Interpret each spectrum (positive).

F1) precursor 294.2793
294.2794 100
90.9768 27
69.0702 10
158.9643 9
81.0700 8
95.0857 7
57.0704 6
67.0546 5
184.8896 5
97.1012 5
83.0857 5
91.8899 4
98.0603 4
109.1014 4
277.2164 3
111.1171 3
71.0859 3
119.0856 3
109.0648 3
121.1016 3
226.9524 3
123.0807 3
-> Fragments with one fitting formula: 123.0807 C8H11O+, 121.1016 C9H13+, 111.1171 C8H15+, 109.1014 C8H13+, 109.0648 C7H9O+, 98.0603 C5H8NO+, 97.1012 C7H13+, 95.0857 C7H11+, 83.0857 C6H11+, 81.0700 C6H9+, 71.0859 C5H11+, 69.0702 C5H9+, 67.0546 C5H7+, 57.0704 C4H9+. No formula scored well. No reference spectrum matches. Retention 383 s.

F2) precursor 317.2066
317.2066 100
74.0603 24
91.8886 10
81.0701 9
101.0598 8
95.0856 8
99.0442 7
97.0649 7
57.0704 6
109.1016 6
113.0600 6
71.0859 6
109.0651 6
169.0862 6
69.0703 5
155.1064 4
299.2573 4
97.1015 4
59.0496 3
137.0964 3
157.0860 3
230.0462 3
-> Fragments with one fitting formula: 157.0860 C8H13O3+, 137.0964 C9H13O+, 113.0600 C6H9O2+, 109.1016 C8H13+, 109.0651 C7H9O+, 101.0598 C5H9O2+, 99.0442 C5H7O2+, 97.1015 C7H13+, 97.0649 C6H9O+, 95.0856 C7H11+, 81.0701 C6H9+, 74.0603 C3H8NO+, 71.0859 C5H11+, 69.0703 C5H9+, 59.0496 C3H7O+, 57.0704 C4H9+. No formula scored well. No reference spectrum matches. Retention 389 s.

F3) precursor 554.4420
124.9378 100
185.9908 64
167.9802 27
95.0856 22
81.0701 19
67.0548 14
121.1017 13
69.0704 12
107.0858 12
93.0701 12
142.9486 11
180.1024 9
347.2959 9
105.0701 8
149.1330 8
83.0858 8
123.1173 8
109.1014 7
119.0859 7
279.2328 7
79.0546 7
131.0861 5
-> Fragments with one fitting formula: 149.1330 C11H17+, 131.0861 C10H11+, 123.1173 C9H15+, 121.1017 C9H13+, 119.0859 C9H11+, 109.1014 C8H13+, 107.0858 C8H11+, 105.0701 C8H9+, 95.0856 C7H11+, 93.0701 C7H9+, 83.0858 C6H11+, 81.0701 C6H9+, 79.0546 C6H7+, 69.0704 C5H9+, 67.0548 C5H7+. No formula scored well. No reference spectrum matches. Retention 391 s.

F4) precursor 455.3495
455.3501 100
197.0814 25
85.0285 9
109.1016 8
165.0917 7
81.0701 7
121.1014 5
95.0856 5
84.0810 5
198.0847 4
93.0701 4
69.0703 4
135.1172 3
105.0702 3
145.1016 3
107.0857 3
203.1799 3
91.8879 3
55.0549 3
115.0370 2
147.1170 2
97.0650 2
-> Fragments with one fitting formula: 165.0917 C10H13O2+, 147.1170 C11H15+, 145.1016 C11H13+, 135.1172 C10H15+, 121.1014 C9H13+, 109.1016 C8H13+, 107.0857 C8H11+, 105.0702 C8H9+, 97.0650 C6H9O+, 95.0856 C7H11+, 93.0701 C7H9+, 85.0285 C4H5O2+, 84.0810 C5H10N+, 81.0701 C6H9+, 69.0703 C5H9+, 55.0549 C4H7+. Formula candidates: C25H47N2O5+ (score 0.15, explains 88%). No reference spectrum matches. Retention 393 s.

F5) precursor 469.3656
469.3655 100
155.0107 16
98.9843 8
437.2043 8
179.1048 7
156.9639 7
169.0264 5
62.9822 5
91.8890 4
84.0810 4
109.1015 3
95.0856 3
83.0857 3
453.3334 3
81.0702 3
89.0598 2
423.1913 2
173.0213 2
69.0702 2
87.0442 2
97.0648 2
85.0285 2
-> Fragments with one fitting formula: 109.1015 C8H13+, 97.0648 C6H9O+, 95.0856 C7H11+, 89.0598 C4H9O2+, 87.0442 C4H7O2+, 85.0285 C4H5O2+, 84.0810 C5H10N+, 83.0857 C6H11+, 81.0702 C6H9+, 69.0702 C5H9+. No formula scored well. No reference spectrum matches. Retention 395 s.

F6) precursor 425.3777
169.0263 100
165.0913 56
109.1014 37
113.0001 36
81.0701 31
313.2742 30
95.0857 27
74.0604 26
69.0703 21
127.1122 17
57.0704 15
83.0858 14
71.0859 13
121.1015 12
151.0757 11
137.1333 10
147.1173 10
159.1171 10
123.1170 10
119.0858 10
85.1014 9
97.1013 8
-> The ion is C30H49O+. This scan alone may not settle the call. Much of the strong signal is not assigned to this ion. Retention 395 s.

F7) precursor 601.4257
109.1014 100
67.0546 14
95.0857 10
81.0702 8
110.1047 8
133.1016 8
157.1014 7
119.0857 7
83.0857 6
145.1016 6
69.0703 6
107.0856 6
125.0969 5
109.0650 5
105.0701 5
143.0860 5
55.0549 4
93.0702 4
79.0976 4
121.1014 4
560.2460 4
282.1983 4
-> Ion formula probably C40H57O4+. The call may need more than this one scan. Estimated probability 0.67. Retention 396 s.
Peak assignments: m/z 157.1014 C12H13+; m/z 145.1016 C11H13+; m/z 143.0860 C11H11+; m/z 133.1016 C10H13+; m/z 125.0969 C8H13O+; m/z 119.0857 C9H11+; m/z 109.1014 C8H13+; m/z 109.0650 C7H9O+; m/z 107.0856 C8H11+; m/z 105.0701 C8H9+; m/z 95.0857 C7H11+; m/z 83.0857 C6H11+; m/z 81.0702 C6H9+; m/z 69.0703 C5H9+; m/z 67.0546 C5H7+; m/z 55.0549 C4H7+

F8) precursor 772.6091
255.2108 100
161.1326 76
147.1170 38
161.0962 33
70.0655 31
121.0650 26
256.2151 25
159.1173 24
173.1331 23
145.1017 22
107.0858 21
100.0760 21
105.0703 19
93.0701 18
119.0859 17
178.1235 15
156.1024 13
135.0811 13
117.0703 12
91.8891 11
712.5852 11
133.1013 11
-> Fragments with one fitting formula: 173.1331 C13H17+, 161.1326 C12H17+, 159.1173 C12H15+, 156.1024 C8H14NO2+, 147.1170 C11H15+, 145.1017 C11H13+, 135.0811 C9H11O+, 133.1013 C10H13+, 121.0650 C8H9O+, 119.0859 C9H11+, 117.0703 C9H9+, 107.0858 C8H11+, 105.0703 C8H9+, 100.0760 C5H10NO+, 93.0701 C7H9+, 70.0655 C4H8N+. No formula scored well. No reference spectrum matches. Retention 400 s.

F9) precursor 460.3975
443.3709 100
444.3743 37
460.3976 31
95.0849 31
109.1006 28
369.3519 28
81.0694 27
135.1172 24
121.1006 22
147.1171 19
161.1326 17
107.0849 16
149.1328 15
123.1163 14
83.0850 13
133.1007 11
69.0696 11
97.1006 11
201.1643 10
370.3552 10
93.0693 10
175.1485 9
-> Ion formula probably C30H54NS+. Estimated probability 0.81. Retention 403 s.
Peak assignments: m/z 460.3976 C30H54NS+ (precursor); m/z 443.3709 C30H51S+ (loss of NH3); m/z 369.3519 C27H45+ (loss of C3H9NS); m/z 201.1643 C15H21+; m/z 175.1485 C13H19+; m/z 161.1326 C12H17+; m/z 149.1328 C11H17+; m/z 147.1171 C11H15+; m/z 135.1172 C10H15+; m/z 133.1007 C10H13+; m/z 123.1163 C9H15+; m/z 121.1006 C9H13+; m/z 109.1006 C8H13+; m/z 107.0849 C8H11+; m/z 97.1006 C7H13+; m/z 95.0849 C7H11+; m/z 93.0693 C7H9+; m/z 83.0850 C6H11+; m/z 81.0694 C6H9+; m/z 69.0696 C5H9+

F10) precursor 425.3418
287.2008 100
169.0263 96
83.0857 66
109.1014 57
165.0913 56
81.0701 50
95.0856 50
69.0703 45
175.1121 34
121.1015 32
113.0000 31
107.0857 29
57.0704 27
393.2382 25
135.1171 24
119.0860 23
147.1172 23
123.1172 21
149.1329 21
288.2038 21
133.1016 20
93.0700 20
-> Ion formula probably C29H45O2+. Estimated probability 0.86. Retention 403 s.
Peak assignments: m/z 287.2008 C19H27O2+; m/z 175.1121 C12H15O+; m/z 165.0913 C10H13O2+; m/z 149.1329 C11H17+; m/z 147.1172 C11H15+; m/z 135.1171 C10H15+; m/z 133.1016 C10H13+; m/z 123.1172 C9H15+; m/z 121.1015 C9H13+; m/z 119.0860 C9H11+; m/z 109.1014 C8H13+; m/z 107.0857 C8H11+; m/z 95.0856 C7H11+; m/z 93.0700 C7H9+; m/z 83.0857 C6H11+; m/z 81.0701 C6H9+; m/z 69.0703 C5H9+; m/z 57.0704 C4H9+
Structure candidates for C29H44O2 [M+H]+, most likely first: 0.19 stigmasta-4,22-diene-3,6-dione, CCC(C=CC(C)C1CCC2C3CC(=O)C4=CC(=O)CCC4(C)C3CCC12C)C(C)C; 0.07 C=C(C)C(C=CC(C)C1CCC2C3C(=O)C=C4CC(O)CCC4(C)C3CCC12C)CC; 0.74 other

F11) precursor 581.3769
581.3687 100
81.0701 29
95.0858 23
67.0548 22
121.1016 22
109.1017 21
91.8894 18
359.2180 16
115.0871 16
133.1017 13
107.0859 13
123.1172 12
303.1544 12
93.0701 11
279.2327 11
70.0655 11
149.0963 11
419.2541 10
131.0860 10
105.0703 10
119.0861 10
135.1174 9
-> Fragments with one fitting formula: 149.0963 C10H13O+, 135.1174 C10H15+, 133.1017 C10H13+, 131.0860 C10H11+, 123.1172 C9H15+, 121.1016 C9H13+, 119.0861 C9H11+, 115.0871 C5H11N2O+, 109.1017 C8H13+, 107.0859 C8H11+, 105.0703 C8H9+, 95.0858 C7H11+, 93.0701 C7H9+, 81.0701 C6H9+, 70.0655 C4H8N+, 67.0548 C5H7+. No formula scored well. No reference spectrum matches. Retention 404 s.

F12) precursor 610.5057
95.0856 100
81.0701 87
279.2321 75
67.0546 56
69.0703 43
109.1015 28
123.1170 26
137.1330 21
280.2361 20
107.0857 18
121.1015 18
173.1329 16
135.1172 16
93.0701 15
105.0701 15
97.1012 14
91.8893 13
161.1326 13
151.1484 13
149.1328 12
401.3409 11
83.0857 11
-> A weak lead: FA 36:4;O4, C36H64O6, [M+NH4]+. Estimated probability 0.50. Retention 404 s.
Peak assignments: m/z 279.2321 C18H31O2+; m/z 173.1329 C13H17+; m/z 161.1326 C12H17+; m/z 151.1484 C11H19+; m/z 149.1328 C11H17+; m/z 137.1330 C10H17+; m/z 135.1172 C10H15+; m/z 123.1170 C9H15+; m/z 121.1015 C9H13+; m/z 109.1015 C8H13+; m/z 107.0857 C8H11+; m/z 105.0701 C8H9+; m/z 97.1012 C7H13+; m/z 95.0856 C7H11+; m/z 93.0701 C7H9+; m/z 83.0857 C6H11+; m/z 81.0701 C6H9+; m/z 69.0703 C5H9+; m/z 67.0546 C5H7+

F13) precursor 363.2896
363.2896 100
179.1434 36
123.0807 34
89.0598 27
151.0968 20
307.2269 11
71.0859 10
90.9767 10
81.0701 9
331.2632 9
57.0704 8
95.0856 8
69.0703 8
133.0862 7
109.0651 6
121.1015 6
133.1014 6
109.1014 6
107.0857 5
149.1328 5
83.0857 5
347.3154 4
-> Neutral losses: CH4O to 331.2632, C4H8 to 307.2269. Fragments with one fitting formula: 151.0968 C6H15O4+, 149.1328 C11H17+, 133.1014 C10H13+, 133.0862 C6H13O3+, 123.0807 C8H11O+, 121.1015 C9H13+, 109.1014 C8H13+, 109.0651 C7H9O+, 107.0857 C8H11+, 95.0856 C7H11+, 89.0598 C4H9O2+, 83.0857 C6H11+, 81.0701 C6H9+, 71.0859 C5H11+, 69.0703 C5H9+, 57.0704 C4H9+. No formula scored well. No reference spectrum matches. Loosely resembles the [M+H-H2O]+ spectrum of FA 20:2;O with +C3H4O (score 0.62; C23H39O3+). Retention 405 s.

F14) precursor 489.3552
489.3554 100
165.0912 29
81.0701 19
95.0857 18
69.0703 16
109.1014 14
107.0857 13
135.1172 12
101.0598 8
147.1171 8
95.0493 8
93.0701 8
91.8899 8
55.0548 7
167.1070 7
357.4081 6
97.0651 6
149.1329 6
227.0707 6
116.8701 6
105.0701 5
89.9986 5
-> Fragments with one fitting formula: 149.1329 C11H17+, 147.1171 C11H15+, 135.1172 C10H15+, 109.1014 C8H13+, 107.0857 C8H11+, 105.0701 C8H9+, 101.0598 C5H9O2+, 97.0651 C6H9O+, 95.0857 C7H11+, 95.0493 C6H7O+, 93.0701 C7H9+, 81.0701 C6H9+, 69.0703 C5H9+, 55.0548 C4H7+. Formula candidates: C28H50NaO5+ (score 0.08, explains 88%). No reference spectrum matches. Retention 406 s.

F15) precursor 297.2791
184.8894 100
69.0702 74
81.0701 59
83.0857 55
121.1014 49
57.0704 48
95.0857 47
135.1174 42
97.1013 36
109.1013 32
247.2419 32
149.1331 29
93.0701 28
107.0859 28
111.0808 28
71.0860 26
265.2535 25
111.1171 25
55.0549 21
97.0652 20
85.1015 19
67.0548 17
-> The ion is C19H37O2+. Estimated probability 0.99. Retention 407 s.
Peak assignments: m/z 265.2535 C18H33O+ (loss of CH4O); m/z 247.2419 C18H31+ (loss of CH6O2); m/z 149.1331 C11H17+; m/z 135.1174 C10H15+; m/z 121.1014 C9H13+; m/z 111.1171 C8H15+; m/z 111.0808 C7H11O+; m/z 109.1013 C8H13+; m/z 107.0859 C8H11+; m/z 97.1013 C7H13+; m/z 97.0652 C6H9O+; m/z 95.0857 C7H11+; m/z 93.0701 C7H9+; m/z 85.1015 C6H13+; m/z 83.0857 C6H11+; m/z 81.0701 C6H9+; m/z 71.0860 C5H11+; m/z 69.0702 C5H9+; m/z 67.0548 C5H7+; m/z 57.0704 C4H9+; m/z 55.0549 C4H7+

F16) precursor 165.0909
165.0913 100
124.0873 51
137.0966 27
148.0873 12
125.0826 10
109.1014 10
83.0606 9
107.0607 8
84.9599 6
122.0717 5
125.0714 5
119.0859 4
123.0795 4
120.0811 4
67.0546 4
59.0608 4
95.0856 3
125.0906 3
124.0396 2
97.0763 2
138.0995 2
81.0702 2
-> Likely formula C10H12O2 ([M+H]+, ion C10H13O2+). Retention 409 s.

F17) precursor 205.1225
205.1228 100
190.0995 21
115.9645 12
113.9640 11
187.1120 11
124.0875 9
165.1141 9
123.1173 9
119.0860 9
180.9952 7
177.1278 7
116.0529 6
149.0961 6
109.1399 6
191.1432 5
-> Ion formula probably C13H17O2+. Retention 411 s.

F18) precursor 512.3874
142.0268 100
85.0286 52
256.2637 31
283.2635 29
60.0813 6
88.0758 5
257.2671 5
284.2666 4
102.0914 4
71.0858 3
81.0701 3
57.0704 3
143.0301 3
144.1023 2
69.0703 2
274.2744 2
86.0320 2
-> Fragments with one fitting formula: 88.0758 C4H10NO+, 85.0286 C4H5O2+, 60.0813 C3H10N+. No formula scored well. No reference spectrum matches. Retention 411 s.

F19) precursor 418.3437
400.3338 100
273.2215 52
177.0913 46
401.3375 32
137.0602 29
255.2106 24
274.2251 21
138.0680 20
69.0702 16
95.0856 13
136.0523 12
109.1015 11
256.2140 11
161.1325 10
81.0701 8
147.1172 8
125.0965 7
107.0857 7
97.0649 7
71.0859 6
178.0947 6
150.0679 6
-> Neutral losses: H2O to 400.3338. Formula candidates: C25H44N3O2+ (score 0.86, explains 84%). The first would be C25H43N3O2 as [M+H]+. If C25H44N3O2+: fragments: 400.3338 C25H42N3O+, 273.2215 C19H29O+, 255.2106 C19H27+, 177.0913 C11H13O2+, 161.1325 C12H17+, 147.1172 C11H15+, 137.0602 C8H9O2+, 125.0965 C8H13O+, 109.1015 C8H13+, 107.0857 C8H11+, 97.0649 C6H9O+, 95.0856 C7H11+, 81.0701 C6H9+, 71.0859 C5H11+, 69.0702 C5H9+. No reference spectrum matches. Retention 415 s.

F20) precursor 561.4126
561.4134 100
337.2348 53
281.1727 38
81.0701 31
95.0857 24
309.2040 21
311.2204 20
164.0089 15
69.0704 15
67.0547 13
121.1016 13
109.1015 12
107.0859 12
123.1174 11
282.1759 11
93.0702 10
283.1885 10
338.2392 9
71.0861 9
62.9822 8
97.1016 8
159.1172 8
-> Fragments with one fitting formula: 159.1172 C12H15+, 123.1174 C9H15+, 121.1016 C9H13+, 109.1015 C8H13+, 107.0859 C8H11+, 97.1016 C7H13+, 95.0857 C7H11+, 93.0702 C7H9+, 81.0701 C6H9+, 71.0861 C5H11+, 69.0704 C5H9+, 67.0547 C5H7+. No formula scored well. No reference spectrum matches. Retention 415 s.

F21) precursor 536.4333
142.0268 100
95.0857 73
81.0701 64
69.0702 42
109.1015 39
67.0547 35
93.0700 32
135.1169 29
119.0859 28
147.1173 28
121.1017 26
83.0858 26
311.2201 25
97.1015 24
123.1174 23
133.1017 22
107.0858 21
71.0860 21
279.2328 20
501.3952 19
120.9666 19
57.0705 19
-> Fragments with one fitting formula: 147.1173 C11H15+, 135.1169 C10H15+, 133.1017 C10H13+, 123.1174 C9H15+, 121.1017 C9H13+, 119.0859 C9H11+, 109.1015 C8H13+, 107.0858 C8H11+, 97.1015 C7H13+, 95.0857 C7H11+, 93.0700 C7H9+, 83.0858 C6H11+, 81.0701 C6H9+, 71.0860 C5H11+, 69.0702 C5H9+, 67.0547 C5H7+, 57.0705 C4H9+. No formula scored well. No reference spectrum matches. Retention 416 s.

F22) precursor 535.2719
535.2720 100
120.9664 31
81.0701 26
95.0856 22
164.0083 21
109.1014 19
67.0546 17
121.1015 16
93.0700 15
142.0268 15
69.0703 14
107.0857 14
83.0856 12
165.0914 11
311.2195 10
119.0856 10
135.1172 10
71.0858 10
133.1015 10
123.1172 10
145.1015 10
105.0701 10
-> Fragments with one fitting formula: 145.1015 C11H13+, 135.1172 C10H15+, 133.1015 C10H13+, 123.1172 C9H15+, 121.1015 C9H13+, 119.0856 C9H11+, 109.1014 C8H13+, 107.0857 C8H11+, 105.0701 C8H9+, 95.0856 C7H11+, 93.0700 C7H9+, 83.0856 C6H11+, 81.0701 C6H9+, 71.0858 C5H11+, 69.0703 C5H9+, 67.0546 C5H7+. No formula scored well. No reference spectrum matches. Retention 418 s.

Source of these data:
Organism: Homo sapiens
Mass spectrometer: Q Exactive
Preparation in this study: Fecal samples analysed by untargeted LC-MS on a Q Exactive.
Material: feces
Clinical group: inflammatory bowel disease
Project: IBD Stool Samples Metabolomics
Keywords: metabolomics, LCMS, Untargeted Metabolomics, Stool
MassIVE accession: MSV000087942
